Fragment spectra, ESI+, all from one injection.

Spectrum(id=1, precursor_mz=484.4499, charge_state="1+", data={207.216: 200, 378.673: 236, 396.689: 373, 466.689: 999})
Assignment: Best ion formula, uncertain: C33H58NO+. This scan alone may not settle the call. RT 3992 s.

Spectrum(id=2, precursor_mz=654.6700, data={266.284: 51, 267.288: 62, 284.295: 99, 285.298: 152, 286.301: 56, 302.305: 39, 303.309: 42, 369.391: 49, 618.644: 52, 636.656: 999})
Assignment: Likely inorganic or metal-containing ion. This scan alone may not settle the call. Estimated probability 0.78. RT 3990 s.

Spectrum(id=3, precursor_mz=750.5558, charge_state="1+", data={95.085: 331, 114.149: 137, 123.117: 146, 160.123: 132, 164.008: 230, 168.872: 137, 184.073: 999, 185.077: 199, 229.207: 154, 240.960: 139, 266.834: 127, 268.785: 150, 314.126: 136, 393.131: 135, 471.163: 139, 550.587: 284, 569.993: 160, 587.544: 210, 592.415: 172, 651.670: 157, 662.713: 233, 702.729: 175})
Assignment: By mass alone: 123.117 C9H15+, 95.085 C7H11+. RT 4004 s.

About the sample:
Species: Homo sapiens
Instrument: LTQ Orbitrap Velos
Sample: time: 48 h; treatment: mock infection; method: lipidomics LC-MS/MS positive mode, HSS T3 column, LTQ Orbitrap Velos; material: primary human airway epithelial cells
Study: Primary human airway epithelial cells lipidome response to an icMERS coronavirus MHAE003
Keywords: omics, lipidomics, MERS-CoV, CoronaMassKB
